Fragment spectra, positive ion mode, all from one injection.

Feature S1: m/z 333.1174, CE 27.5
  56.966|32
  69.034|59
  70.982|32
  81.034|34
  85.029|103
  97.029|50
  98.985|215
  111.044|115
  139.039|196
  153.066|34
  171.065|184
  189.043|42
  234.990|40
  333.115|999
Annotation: Losses from the precursor: C6H10O5 to 171.065. By mass alone: 153.066 C7H9N2O2+, 139.039 C7H7O3+, 111.044 C6H7O2+, 97.029 C5H5O2+. No confident formula. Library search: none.

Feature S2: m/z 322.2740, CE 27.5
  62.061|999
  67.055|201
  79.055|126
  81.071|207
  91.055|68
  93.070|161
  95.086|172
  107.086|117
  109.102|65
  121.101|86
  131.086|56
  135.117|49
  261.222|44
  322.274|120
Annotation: A weak lead: NAE 18:3, C20H35NO2, [M+H]+. (p = 0.97).
Fragment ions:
  322.274 C20H36NO2+ (precursor)
  261.222 C18H29O+ (C2H7NO lost)
  135.117 C10H15+ (C10H21NO2 lost)
  131.086 C10H11+ (C10H25NO2 lost)
  121.101 C9H13+
  109.102 C8H13+
  107.086 C8H11+
  95.086 C7H11+
  93.070 C7H9+
  91.055 C7H7+
  81.071 C6H9+
  79.055 C6H7+
  67.055 C5H7+
  62.061 C2H8NO+

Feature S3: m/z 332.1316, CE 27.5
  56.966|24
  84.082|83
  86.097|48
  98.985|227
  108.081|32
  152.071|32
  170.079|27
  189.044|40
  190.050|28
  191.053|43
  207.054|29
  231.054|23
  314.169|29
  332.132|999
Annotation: Ion formula probably C12H23NNaO8+. (p = 0.57).
Fragment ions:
  332.132 C12H23NNaO8+ (precursor)
  191.053 C5H12NaO6+ (C7H11NO2 lost)
  190.050 C10H8NO3+ (C2H15NaO5 lost)
  170.079 C6H13NNaO3+ (C6H10O5 lost)
  152.071 C8H10NO2+ (C4H13NaO6 lost)
  108.081 C7H10N+
  86.097 C5H12N+
  84.082 C5H10N+

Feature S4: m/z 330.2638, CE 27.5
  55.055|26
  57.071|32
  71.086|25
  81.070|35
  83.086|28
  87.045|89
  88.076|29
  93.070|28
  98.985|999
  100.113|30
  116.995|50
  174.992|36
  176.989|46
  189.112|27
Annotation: Likely formula C18H32O4 ([M+NH4]+, ion C18H36NO4+). Much of the strong signal is not assigned to this ion.

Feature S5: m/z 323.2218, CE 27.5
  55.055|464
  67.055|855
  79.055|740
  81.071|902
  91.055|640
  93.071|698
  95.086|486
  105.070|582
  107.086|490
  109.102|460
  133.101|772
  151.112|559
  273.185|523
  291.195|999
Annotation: A weak lead: FA 18:4;O2 methyl ester, C19H30O4, [M+H]+. (p = 0.52).
Fragment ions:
  291.195 C18H27O3+ (CH4O lost)
  273.185 C18H25O2+ (CH6O2 lost)
  151.112 C10H15O+ (C9H16O3 lost)
  133.101 C10H13+ (C9H18O4 lost)
  109.102 C8H13+
  107.086 C8H11+
  105.070 C8H9+
  95.086 C7H11+
  93.071 C7H9+
  91.055 C7H7+
  81.071 C6H9+
  79.055 C6H7+
  67.055 C5H7+
  55.055 C4H7+

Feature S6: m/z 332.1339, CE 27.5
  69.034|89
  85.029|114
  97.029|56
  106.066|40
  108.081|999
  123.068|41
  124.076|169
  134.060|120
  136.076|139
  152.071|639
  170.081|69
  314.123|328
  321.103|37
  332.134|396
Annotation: [M+H]+ of C14H21NO8; a weak lead is Pyridoxine + O-Hex, Cc1ncc(COC2OC(CO)C(O)C(O)C2O)c(CO)c1O or something close to it. Likely class: Pyridines and derivatives. (p = 0.68).
Fragment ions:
  332.134 C14H22NO8+ (precursor)
  314.123 C14H20NO7+ (H2O lost)
  170.081 C8H12NO3+ (C6H10O5 lost)
  152.071 C8H10NO2+ (C6H12O6 lost)
  136.076 C8H10NO+ (C6H12O7 lost)
  134.060 C8H8NO+ (C6H14O7 lost)
  124.076 C7H10NO+
  108.081 C7H10N+
  106.066 C7H8N+
  97.029 C5H5O2+
  85.029 C4H5O2+
  69.034 C4H5O+
Chance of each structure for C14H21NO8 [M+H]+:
  Pyridoxine + O-Hex, Cc1ncc(COC2OC(CO)C(O)C(O)C2O)c(CO)c1O: 24%
  Cc1ncc(COCC2OC(O)C(O)C(O)C2O)c(CO)c1O: 6%
  Cc1ncc(COC2(CO)OC(CO)C(O)C2O)c(CO)c1O: 4%
  something else: 66%

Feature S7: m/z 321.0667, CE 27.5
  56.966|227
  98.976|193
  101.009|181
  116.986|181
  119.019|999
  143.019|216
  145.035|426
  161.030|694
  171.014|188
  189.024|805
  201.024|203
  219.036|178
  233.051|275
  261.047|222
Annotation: Losses from the precursor: C5H8O4 to 189.024, C6H8O6 to 145.035. No confident formula. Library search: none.

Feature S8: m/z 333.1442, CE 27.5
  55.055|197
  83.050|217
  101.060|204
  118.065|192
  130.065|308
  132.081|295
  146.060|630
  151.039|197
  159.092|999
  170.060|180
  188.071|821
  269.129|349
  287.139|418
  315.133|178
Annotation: Likely formula C17H20N2O5 ([M+H]+, ion C17H21N2O5+). Likely class: Carboxylic acids and derivatives. (p = 0.97).
Fragment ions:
  315.133 C17H19N2O4+ (H2O lost)
  287.139 C16H19N2O3+ (CH2O2 lost)
  269.129 C16H17N2O2+ (CH2O2 + H2O lost)
  188.071 C11H10NO2+ (C6H11NO3 lost)
  170.060 C11H8NO+ (C6H13NO4 lost)
  159.092 C10H11N2+ (C7H10O5 lost)
  151.039 C8H7O3+ (C9H14N2O2 lost)
  146.060 C9H8NO+ (C8H13NO4 lost)
  132.081 C9H10N+
  130.065 C9H8N+
  118.065 C8H8N+
  101.060 C5H9O2+
  83.050 C5H7O+
  55.055 C4H7+
Chance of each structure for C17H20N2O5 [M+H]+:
  O=C(O)CCCCC(=O)NC(Cc1c[nH]c2ccccc12)C(=O)O (in silico): 10%
  something else: 90%

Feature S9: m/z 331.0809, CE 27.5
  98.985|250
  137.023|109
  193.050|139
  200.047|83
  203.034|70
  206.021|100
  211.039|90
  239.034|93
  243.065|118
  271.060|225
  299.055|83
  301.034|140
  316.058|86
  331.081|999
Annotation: Ion formula C17H15O7+; adduct and structure open. (p = 0.95).
Fragment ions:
  331.081 C17H15O7+ (precursor)
  316.058 C16H12O7+•
  301.034 C15H9O7+ (C2H6 lost)
  299.055 C16H11O6+ (CH4O lost)
  271.060 C15H11O5+ (C2H4O2 lost)
  243.065 C14H11O4+ (C3H4O3 lost)
  211.039 C13H7O3+ (C4H8O4 lost)
  206.021 C10H6O5+•
  203.034 C11H7O4+ (C6H8O3 lost)
  200.047 C12H8O3+•
  193.050 C10H9O4+ (C7H6O3 lost)
  137.023 C7H5O3+ (C10H10O4 lost)

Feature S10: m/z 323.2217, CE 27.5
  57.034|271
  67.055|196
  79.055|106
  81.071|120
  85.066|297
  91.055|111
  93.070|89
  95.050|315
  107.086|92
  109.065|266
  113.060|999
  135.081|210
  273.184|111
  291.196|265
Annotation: A weak lead: FA 18:4;O2 methyl ester, C19H30O4, [M+H]+. (p = 0.54).
Fragment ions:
  291.196 C18H27O3+ (CH4O lost)
  273.184 C18H25O2+ (CH6O2 lost)
  135.081 C9H11O+ (C10H20O3 lost)
  113.060 C6H9O2+
  109.065 C7H9O+
  107.086 C8H11+
  95.050 C6H7O+
  93.070 C7H9+
  91.055 C7H7+
  85.066 C5H9O+
  81.071 C6H9+
  79.055 C6H7+
  67.055 C5H7+
  57.034 C3H5O+

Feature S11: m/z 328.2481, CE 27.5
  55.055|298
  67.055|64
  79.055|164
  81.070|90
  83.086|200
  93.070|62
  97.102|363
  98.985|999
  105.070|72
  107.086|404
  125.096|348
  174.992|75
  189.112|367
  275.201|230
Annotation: Ion formula C18H34NO4+; adduct and structure open. (p = 0.93).
Fragment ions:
  275.201 C18H27O2+ (2 H2O + NH3 lost)
  189.112 C9H17O4+ (C9H17N lost)
  125.096 C8H13O+
  107.086 C8H11+
  105.070 C8H9+
  97.102 C7H13+
  93.070 C7H9+
  83.086 C6H11+
  81.070 C6H9+
  79.055 C6H7+
  67.055 C5H7+
  55.055 C4H7+

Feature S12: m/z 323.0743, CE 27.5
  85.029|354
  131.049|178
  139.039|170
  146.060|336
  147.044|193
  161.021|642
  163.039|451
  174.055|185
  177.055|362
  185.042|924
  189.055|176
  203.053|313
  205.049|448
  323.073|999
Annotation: Losses from the precursor: C6H10O5 to 161.021. By mass alone: 139.039 C7H7O3+. No confident formula. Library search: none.

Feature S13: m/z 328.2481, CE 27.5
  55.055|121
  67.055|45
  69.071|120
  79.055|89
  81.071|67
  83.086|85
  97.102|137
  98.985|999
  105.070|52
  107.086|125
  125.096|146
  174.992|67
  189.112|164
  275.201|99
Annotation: Ion formula C18H34NO4+; adduct and structure open. Much of the strong signal is not assigned to this ion.

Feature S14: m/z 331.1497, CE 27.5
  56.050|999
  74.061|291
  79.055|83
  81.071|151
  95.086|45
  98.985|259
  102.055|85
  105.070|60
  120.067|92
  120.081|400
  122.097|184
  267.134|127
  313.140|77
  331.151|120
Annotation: Likely formula C14H22N2O7 ([M+H]+, ion C14H23N2O7+). (p = 0.84).
Fragment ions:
  331.151 C14H23N2O7+ (precursor)
  313.140 C14H21N2O6+ (H2O lost)
  267.134 C13H19N2O4+ (CH2O2 + H2O lost)
  122.097 C8H12N+
  120.081 C8H10N+
  105.070 C8H9+
  102.055 C4H8NO2+
  95.086 C7H11+
  81.071 C6H9+
  79.055 C6H7+
  74.061 C3H8NO+
  56.050 C3H6N+

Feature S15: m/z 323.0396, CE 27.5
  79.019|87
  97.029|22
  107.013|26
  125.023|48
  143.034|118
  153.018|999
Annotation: [M+H]+ of C14H10O9; best candidate, uncertain: Digallic acid, O=C(O)c1cc(O)c(O)c(OC(=O)c2cc(O)c(O)c(O)c2)c1. (p = 0.60).
Fragment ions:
  153.018 C7H5O4+ (C7H6O5 lost)
  143.034 C6H7O4+ (C8H4O5 lost)
  125.023 C6H5O3+ (C8H6O6 lost)
  79.019 C5H3O+
Chance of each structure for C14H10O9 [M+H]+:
  Digallic acid, O=C(O)c1cc(O)c(O)c(OC(=O)c2cc(O)c(O)c(O)c2)c1: 60%
  O=C(O)c1cc(O)c(OC(=O)c2cc(O)c(O)c(O)c2)c(O)c1: 6%
  O=C(OOC(=O)c1cc(O)c(O)c(O)c1)c1ccc(O)c(O)c1: 5%
  (2,3,4-trihydroxybenzoyl) 2,3,4-trihydroxybenzoate, O=C(OC(=O)c1ccc(O)c(O)c1O)c1ccc(O)c(O)c1O: 4%
  something else: 25%

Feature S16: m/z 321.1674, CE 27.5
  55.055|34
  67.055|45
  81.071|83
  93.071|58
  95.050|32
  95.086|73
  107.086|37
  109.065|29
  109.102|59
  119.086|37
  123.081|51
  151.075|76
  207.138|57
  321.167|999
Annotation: Likely formula C16H26O5 ([M+Na]+, ion C16H26NaO5+). (p = 0.79).
Fragment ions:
  321.167 C16H26NaO5+ (precursor)
  207.138 C13H19O2+ (C3H7NaO3 lost)
  151.075 C9H11O2+ (C7H15NaO3 lost)
  123.081 C8H11O+ (C8H15NaO4 lost)
  119.086 C9H11+
  109.102 C8H13+
  109.065 C7H9O+
  107.086 C8H11+
  95.086 C7H11+
  95.050 C6H7O+
  93.071 C7H9+
  81.071 C6H9+
  67.055 C5H7+
  55.055 C4H7+
Chance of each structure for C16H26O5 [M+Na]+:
  Artemether, COC1OC2OC3(C)CCC4C(C)CCC(C1C)C24OO3: 15%
  CC1CCC2C(C)C(O)OC3OC4(C)CCC1C32COO4: 13%
  CC1CCC2(C)C(C)C(O)OC3OC4(C)CCC1C32OO4: 9%
  something else: 63%

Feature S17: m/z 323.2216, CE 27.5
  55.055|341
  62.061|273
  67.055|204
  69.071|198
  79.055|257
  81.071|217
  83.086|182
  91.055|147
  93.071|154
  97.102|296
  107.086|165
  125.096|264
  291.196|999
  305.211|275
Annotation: A weak lead: FA 18:4;O2 methyl ester, C19H30O4, [M+H]+. (p = 0.69).
Fragment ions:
  305.211 C19H29O3+ (H2O lost)
  291.196 C18H27O3+ (CH4O lost)
  125.096 C8H13O+ (C11H18O3 lost)
  107.086 C8H11+
  97.102 C7H13+
  93.071 C7H9+
  91.055 C7H7+
  83.086 C6H11+
  81.071 C6H9+
  79.055 C6H7+
  69.071 C5H9+
  67.055 C5H7+
  55.055 C4H7+

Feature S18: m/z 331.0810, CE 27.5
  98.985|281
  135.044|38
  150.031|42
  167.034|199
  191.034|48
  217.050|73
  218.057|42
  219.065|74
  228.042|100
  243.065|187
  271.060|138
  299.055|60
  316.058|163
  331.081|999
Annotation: Ion formula C17H15O7+; adduct and structure open. (p = 1.00).
Fragment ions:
  331.081 C17H15O7+ (precursor)
  316.058 C16H12O7+•
  299.055 C16H11O6+ (CH4O lost)
  271.060 C15H11O5+ (C2H4O2 lost)
  243.065 C14H11O4+ (C3H4O3 lost)
  228.042 C13H8O4+•
  219.065 C12H11O4+ (C5H4O3 lost)
  218.057 C12H10O4+•
  217.050 C12H9O4+ (C5H6O3 lost)
  191.034 C10H7O4+ (C7H8O3 lost)
  167.034 C8H7O4+ (C9H8O3 lost)
  150.031 C8H6O3+•
  135.044 C8H7O2+ (C9H8O5 lost)

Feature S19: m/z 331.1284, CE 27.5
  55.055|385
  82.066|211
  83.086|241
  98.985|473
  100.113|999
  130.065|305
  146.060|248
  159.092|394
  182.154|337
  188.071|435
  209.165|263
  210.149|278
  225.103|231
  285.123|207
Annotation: Losses from the precursor: CH2O2 to 285.123. By mass alone: 159.092 C10H11N2+, 130.065 C9H8N+, 100.113 C6H14N+. No confident formula. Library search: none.

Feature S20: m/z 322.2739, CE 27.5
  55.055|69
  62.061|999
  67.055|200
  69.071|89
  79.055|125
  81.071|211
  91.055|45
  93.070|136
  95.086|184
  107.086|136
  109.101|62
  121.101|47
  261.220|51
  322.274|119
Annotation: A weak lead: NAE 18:3, C20H35NO2, [M+H]+. (p = 0.95).
Fragment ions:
  322.274 C20H36NO2+ (precursor)
  121.101 C9H13+
  109.101 C8H13+
  107.086 C8H11+
  95.086 C7H11+
  93.070 C7H9+
  91.055 C7H7+
  81.071 C6H9+
  79.055 C6H7+
  69.071 C5H9+
  67.055 C5H7+
  62.061 C2H8NO+
  55.055 C4H7+

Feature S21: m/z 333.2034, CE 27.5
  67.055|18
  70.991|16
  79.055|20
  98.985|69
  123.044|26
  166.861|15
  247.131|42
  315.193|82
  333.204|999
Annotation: Ion formula probably C18H30NaO4+. (p = 0.74).
Fragment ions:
  333.204 C18H30NaO4+ (precursor)
  315.193 C18H28NaO3+ (H2O lost)
  247.131 C13H20NaO3+ (C5H10O lost)
  123.044 C7H7O2+
  79.055 C6H7+
  67.055 C5H7+

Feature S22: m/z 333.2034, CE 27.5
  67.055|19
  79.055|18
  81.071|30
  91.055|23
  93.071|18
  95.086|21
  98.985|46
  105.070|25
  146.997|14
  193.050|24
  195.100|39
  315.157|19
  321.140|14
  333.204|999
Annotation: Ion formula probably C18H30NaO4+. (p = 0.61).
Fragment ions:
  333.204 C18H30NaO4+ (precursor)
  195.100 C9H16NaO3+ (C9H14O lost)
  105.070 C8H9+
  95.086 C7H11+
  93.071 C7H9+
  91.055 C7H7+
  79.055 C6H7+
  67.055 C5H7+

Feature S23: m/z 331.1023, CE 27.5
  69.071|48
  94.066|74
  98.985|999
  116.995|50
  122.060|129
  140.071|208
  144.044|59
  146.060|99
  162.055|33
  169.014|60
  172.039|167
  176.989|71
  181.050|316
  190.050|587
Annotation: By mass alone: 144.044 C9H6NO+, 140.071 C7H10NO2+, 122.060 C7H8NO+, 94.066 C6H8N+. No confident formula. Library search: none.

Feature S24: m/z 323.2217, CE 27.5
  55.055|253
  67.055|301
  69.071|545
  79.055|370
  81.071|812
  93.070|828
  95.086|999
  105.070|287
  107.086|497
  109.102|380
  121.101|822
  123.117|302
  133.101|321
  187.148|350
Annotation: Ion formula probably C19H31O4+. The call may need more than this one scan. (p = 0.61).
Fragment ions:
  187.148 C14H19+ (C5H12O4 lost)
  133.101 C10H13+ (C9H18O4 lost)
  123.117 C9H15+
  121.101 C9H13+
  109.102 C8H13+
  107.086 C8H11+
  105.070 C8H9+
  95.086 C7H11+
  93.070 C7H9+
  81.071 C6H9+
  79.055 C6H7+
  69.071 C5H9+
  67.055 C5H7+
  55.055 C4H7+

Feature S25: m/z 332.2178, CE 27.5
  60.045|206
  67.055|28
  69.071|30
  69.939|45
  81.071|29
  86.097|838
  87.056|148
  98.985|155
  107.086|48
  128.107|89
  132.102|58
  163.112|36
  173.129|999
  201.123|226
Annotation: [M+H]+ of C15H29N3O5; a weak lead is Ser-Ile-Leu, CCC(C)C(NC(=O)C(N)CO)C(=O)NC(CC(C)C)C(=O)O or something close to it. Likely class: Carboxylic acids and derivatives. (p = 0.51).
Fragment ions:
  201.123 C9H17N2O3+ (C6H13NO2 lost)
  173.129 C8H17N2O2+ (C7H13NO3 lost)
  132.102 C6H14NO2+
  128.107 C7H14NO+
  107.086 C8H11+
  87.056 C3H7N2O+
  86.097 C5H12N+
  60.045 C2H6NO+
Chance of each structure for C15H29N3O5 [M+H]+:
  Ser-Ile-Ile, CCC(C)C(NC(=O)C(NC(=O)C(N)CO)C(C)CC)C(=O)O: 16%
  Ser-Ile-Leu, CCC(C)C(NC(=O)C(N)CO)C(=O)NC(CC(C)C)C(=O)O: 10%
  Ser-Leu-Leu, CC(C)CC(NC(=O)C(CC(C)C)NC(=O)C(N)CO)C(=O)O: 4%
  Ser-Leu-Ile, CCC(C)C(NC(=O)C(CC(C)C)NC(=O)C(N)CO)C(=O)O: 4%
  something else: 66%

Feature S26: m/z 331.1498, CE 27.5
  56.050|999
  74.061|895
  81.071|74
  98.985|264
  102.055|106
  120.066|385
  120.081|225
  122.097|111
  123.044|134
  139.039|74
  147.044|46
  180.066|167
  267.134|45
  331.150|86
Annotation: Likely formula C14H22N2O7 ([M+H]+, ion C14H23N2O7+). (p = 0.84).
Fragment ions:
  331.150 C14H23N2O7+ (precursor)
  267.134 C13H19N2O4+ (CH2O2 + H2O lost)
  180.066 C9H10NO3+ (C5H13NO4 lost)
  147.044 C9H7O2+ (C5H16N2O5 lost)
  139.039 C7H7O3+ (C7H16N2O4 lost)
  123.044 C7H7O2+
  122.097 C8H12N+
  120.081 C8H10N+
  120.066 C4H10NO3+
  102.055 C4H8NO2+
  81.071 C6H9+
  74.061 C3H8NO+
  56.050 C3H6N+

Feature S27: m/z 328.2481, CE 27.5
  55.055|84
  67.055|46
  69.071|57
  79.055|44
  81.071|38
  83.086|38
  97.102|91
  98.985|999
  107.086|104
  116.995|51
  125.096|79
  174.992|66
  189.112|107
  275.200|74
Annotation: Ion formula C18H34NO4+; adduct and structure open. Much of the strong signal is not assigned to this ion.

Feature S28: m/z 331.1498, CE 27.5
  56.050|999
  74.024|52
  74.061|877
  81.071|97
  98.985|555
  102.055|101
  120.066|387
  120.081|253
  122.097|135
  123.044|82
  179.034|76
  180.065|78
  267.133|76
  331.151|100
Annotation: Likely formula C14H22N2O7 ([M+H]+, ion C14H23N2O7+). (p = 0.84).
Fragment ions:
  331.151 C14H23N2O7+ (precursor)
  267.133 C13H19N2O4+ (CH2O2 + H2O lost)
  180.065 C9H10NO3+ (C5H13NO4 lost)
  179.034 C9H7O4+ (C5H16N2O3 lost)
  123.044 C7H7O2+
  122.097 C8H12N+
  120.081 C8H10N+
  120.066 C4H10NO3+
  102.055 C4H8NO2+
  81.071 C6H9+
  74.061 C3H8NO+
  74.024 C2H4NO2+
  56.050 C3H6N+

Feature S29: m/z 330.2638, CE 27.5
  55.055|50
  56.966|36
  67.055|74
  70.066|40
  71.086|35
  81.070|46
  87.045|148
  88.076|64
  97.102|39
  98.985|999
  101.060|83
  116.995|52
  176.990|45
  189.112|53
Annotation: Likely formula C18H32O4 ([M+NH4]+, ion C18H36NO4+). Much of the strong signal is not assigned to this ion.

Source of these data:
Source given for the study: Indigofera bungeana
MS platform: Q Exactive
Study: Reference metabolome of Indigofera bungeana, several tissues, redundant spectra removed
